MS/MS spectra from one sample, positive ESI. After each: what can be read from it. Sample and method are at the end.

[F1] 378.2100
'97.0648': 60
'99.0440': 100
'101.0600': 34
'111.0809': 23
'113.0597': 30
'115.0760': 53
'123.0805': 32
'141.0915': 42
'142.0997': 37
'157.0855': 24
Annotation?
Small ions: 141.0915 C8H13O2+, 123.0805 C8H11O+, 115.0760 C6H11O2+, 111.0809 C7H11O+, 101.0600 C5H9O2+, 97.0648 C6H9O+. Candidate ion formulas, none certain: C21H32NO3S+, score 0.45; C15H33NNaO8+, score 0.11. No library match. Eluted at 554 s.

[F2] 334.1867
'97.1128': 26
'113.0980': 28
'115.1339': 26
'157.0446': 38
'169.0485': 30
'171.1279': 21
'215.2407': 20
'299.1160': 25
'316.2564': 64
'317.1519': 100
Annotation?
The ion is C15H28NO7+. A better scan would help confirm this. Some main peaks are unassigned, so the spectrum may be mixed. Eluted at 582 s.

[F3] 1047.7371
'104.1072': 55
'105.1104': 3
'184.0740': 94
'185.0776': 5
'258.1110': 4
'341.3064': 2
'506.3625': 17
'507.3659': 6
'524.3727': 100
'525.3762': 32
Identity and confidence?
The ion is C52H109N2O14P2+. Likely class: Glycerophospholipids. Estimated probability 0.99. Eluted at 546 s.
Fragment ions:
- m/z 104.1072 C5H14NO+
- m/z 184.0740 C5H15NO4P+

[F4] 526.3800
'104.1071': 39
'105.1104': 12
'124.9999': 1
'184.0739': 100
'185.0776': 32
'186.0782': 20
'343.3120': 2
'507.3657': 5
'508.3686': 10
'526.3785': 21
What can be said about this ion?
Best ion formula, uncertain: C26H55NO7P+. The selected precursor is its M+2 isotope peak. Estimated probability 0.86. Eluted at 545 s.

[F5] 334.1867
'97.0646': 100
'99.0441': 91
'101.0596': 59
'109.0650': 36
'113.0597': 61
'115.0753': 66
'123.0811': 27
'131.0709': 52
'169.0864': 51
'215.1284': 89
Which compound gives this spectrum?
Best ion formula, uncertain: C15H28NO7+. The call may need more than this one scan. Estimated probability 0.78. Eluted at 572 s.
Fragment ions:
- m/z 97.0646 C6H9O+
- m/z 99.0441 C5H7O2+
- m/z 101.0596 C5H9O2+
- m/z 109.0650 C7H9O+
- m/z 113.0597 C6H9O2+
- m/z 115.0753 C6H11O2+
- m/z 123.0811 C8H11O+
- m/z 131.0709 C6H11O3+
- m/z 169.0864 C9H13O3+ (C6H15NO4 lost)
- m/z 215.1284 C11H19O4+ (C4H9NO3 lost)

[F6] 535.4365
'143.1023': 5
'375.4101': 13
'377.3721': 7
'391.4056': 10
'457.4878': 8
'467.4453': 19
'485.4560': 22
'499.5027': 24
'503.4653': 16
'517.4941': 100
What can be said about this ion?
Best ion formula, uncertain: C33H59O5+. A better scan would help confirm this. Some main peaks are unassigned, so the spectrum may be mixed. Eluted at 578 s.

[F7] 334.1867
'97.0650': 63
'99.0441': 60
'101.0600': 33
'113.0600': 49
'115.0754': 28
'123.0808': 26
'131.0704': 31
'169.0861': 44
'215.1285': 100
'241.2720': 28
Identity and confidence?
Likely formula C15H24O7 ([M+NH4]+, ion C15H28NO7+). A better scan would help confirm this. Estimated probability 0.74. Eluted at 581 s.
Fragment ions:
- m/z 97.0650 C6H9O+
- m/z 99.0441 C5H7O2+
- m/z 101.0600 C5H9O2+
- m/z 113.0600 C6H9O2+
- m/z 115.0754 C6H11O2+
- m/z 123.0808 C8H11O+
- m/z 131.0704 C6H11O3+
- m/z 169.0861 C9H13O3+ (C6H15NO4 lost)
- m/z 215.1285 C11H19O4+ (C4H9NO3 lost)

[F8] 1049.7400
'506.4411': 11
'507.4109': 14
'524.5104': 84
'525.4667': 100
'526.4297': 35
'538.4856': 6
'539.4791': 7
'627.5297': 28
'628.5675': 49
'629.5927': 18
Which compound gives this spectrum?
Best ion formula, uncertain: C52H109N2O14P2+. The selected precursor is its M+2 isotope peak. Eluted at 550 s.

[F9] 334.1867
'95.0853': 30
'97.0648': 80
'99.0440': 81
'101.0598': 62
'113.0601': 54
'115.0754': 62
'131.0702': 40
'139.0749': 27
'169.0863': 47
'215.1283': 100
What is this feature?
Best ion formula, uncertain: C15H28NO7+. The call may need more than this one scan. Estimated probability 0.80. Eluted at 560 s.
Fragment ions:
- m/z 95.0853 C7H11+
- m/z 97.0648 C6H9O+
- m/z 99.0440 C5H7O2+
- m/z 101.0598 C5H9O2+
- m/z 113.0601 C6H9O2+
- m/z 115.0754 C6H11O2+
- m/z 131.0702 C6H11O3+
- m/z 139.0749 C8H11O2+ (C7H17NO5 lost)
- m/z 169.0863 C9H13O3+ (C6H15NO4 lost)
- m/z 215.1283 C11H19O4+ (C4H9NO3 lost)

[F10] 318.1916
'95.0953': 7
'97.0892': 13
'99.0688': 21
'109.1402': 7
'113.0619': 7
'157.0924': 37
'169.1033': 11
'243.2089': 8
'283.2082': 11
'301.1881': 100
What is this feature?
The ion is C15H28NO6+. A better scan would help confirm this. Estimated probability 0.97. Eluted at 573 s.

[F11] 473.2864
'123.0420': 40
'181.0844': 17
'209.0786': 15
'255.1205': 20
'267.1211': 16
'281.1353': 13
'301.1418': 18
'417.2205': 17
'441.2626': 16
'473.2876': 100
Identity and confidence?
Formula: undetermined. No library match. Eluted at 570 s.

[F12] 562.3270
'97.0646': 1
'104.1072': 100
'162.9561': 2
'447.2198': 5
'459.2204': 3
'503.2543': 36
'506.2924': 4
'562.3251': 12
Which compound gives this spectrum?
A weak lead: LPC 18:0, C26H54NO7P, [M+K]+. Estimated probability 0.69. Eluted at 551 s.
Fragment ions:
- m/z 104.1072 C5H14NO+
- m/z 503.2543 C23H45KO7P+ (C3H9N lost)
- m/z 562.3251 C26H54KNO7P+ precursor

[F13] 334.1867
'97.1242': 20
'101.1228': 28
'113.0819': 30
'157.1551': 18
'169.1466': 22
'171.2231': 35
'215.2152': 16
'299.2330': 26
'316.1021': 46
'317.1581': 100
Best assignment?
Small ions: 113.0819 C4H9N4+. Formula: undetermined. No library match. Eluted at 572 s.

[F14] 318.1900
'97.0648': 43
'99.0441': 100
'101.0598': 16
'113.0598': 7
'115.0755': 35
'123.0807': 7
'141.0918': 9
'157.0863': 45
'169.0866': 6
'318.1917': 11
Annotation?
Likely formula C15H24O6 ([M+NH4]+, ion C15H28NO6+). Estimated probability 0.87. Eluted at 562 s.
Fragment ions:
- m/z 97.0648 C6H9O+
- m/z 99.0441 C5H7O2+
- m/z 101.0598 C5H9O2+
- m/z 113.0598 C6H9O2+
- m/z 115.0755 C6H11O2+
- m/z 123.0807 C8H11O+ (C7H17NO5 lost)
- m/z 141.0918 C8H13O2+ (C7H15NO4 lost)
- m/z 157.0863 C8H13O3+ (C7H15NO3 lost)
- m/z 169.0866 C9H13O3+ (C6H15NO3 lost)
- m/z 318.1917 C15H28NO6+ precursor
Possible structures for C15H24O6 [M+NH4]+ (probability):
- 0.11 CC=COC1C(C2COC(C)(C)O2)OC2OC(C)(C)OC21
- 0.89 not listed

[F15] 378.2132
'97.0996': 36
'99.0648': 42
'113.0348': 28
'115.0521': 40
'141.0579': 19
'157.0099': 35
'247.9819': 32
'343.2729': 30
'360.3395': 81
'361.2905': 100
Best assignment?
Small ions: 113.0348 C4H5N2O2+. Formula: undetermined. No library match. Eluted at 565 s.

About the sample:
Species: Homo sapiens
Mass spectrometer: LTQ Velos ETD
Sample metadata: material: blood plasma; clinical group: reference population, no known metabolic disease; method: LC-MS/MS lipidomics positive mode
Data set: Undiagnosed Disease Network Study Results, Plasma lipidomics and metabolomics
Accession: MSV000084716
